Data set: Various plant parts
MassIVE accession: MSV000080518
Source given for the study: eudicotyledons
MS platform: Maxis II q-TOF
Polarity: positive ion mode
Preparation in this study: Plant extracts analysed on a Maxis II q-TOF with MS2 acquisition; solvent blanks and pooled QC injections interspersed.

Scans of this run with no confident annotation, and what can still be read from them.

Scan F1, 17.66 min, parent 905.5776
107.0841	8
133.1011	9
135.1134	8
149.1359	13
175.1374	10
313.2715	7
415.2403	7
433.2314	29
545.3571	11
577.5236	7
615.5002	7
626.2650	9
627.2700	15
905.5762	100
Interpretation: Not annotated.

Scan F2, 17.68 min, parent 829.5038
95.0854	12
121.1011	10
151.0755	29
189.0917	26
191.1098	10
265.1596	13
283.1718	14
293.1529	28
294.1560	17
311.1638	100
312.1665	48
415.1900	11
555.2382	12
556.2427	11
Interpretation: Fragments with one fitting formula: 95.0854 C7H11+.

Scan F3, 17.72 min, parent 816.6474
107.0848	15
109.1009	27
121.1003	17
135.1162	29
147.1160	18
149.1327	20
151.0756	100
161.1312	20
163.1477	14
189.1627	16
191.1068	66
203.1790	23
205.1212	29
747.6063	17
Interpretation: Fragments with one fitting formula: 151.0756 C9H11O2+, 109.1009 C8H13+, 107.0848 C8H11+.

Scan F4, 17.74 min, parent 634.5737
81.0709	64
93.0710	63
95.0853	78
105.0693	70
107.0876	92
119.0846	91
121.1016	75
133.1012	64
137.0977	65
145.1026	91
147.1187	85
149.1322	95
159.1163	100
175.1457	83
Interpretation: Fragments with one fitting formula: 105.0693 C8H9+, 95.0853 C7H11+.

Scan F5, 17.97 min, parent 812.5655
151.1108	11	C10H15O+
265.1585	9	C19H21O+
275.1456	8
283.1669	9
293.1529	88	C20H21O2+
294.1562	18
295.1663	11
311.1634	92	C20H23O3+
312.1657	15
329.1731	7
353.1752	30	C22H25O4+
549.3929	100	C36H53O4+
550.3974	22
627.4245	7	C38H59O7+
Interpretation: Tentative composition C48H78NO9+.

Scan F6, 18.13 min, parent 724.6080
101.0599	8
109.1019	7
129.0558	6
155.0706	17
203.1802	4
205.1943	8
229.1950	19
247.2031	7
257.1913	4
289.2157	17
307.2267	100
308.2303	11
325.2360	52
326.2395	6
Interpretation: Fragments with one fitting formula: 155.0706 C8H11O3+, 101.0599 C5H9O2+.

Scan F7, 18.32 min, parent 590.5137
81.0703	43	C6H9+
93.0699	35	C7H9+
95.0853	48	C7H11+
107.0859	48	C8H11+
109.1014	59	C8H13+
119.0854	46	C9H11+
121.1009	62
135.1164	62
147.1165	51
149.1329	60
159.1169	57
161.1336	51
189.1646	40	C14H21+
339.3036	100
Interpretation: Tentative composition C37H68NO4+.
Possible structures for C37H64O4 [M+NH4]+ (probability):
- CCC=CCC=CCC=CCC=CCCCCCCCCCCCCC(=O)OC(CCCC)CCCCCC(=O)O: 4%
- CCC=CCC=CCC=CCC=CCCCCCCC(=O)OC(CCCCCCCC)CCCCCCCC(=O)O: 4%
- CCC=CCC=CCC=CCC=CCCCCCCCCCCC(=O)OC(CCCCCC)CCCCCC(=O)O: 3%
- something else: 89%

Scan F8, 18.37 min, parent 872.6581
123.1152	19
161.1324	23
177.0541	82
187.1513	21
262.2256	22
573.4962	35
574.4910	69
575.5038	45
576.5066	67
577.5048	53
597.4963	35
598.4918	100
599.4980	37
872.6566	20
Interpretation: Not annotated.
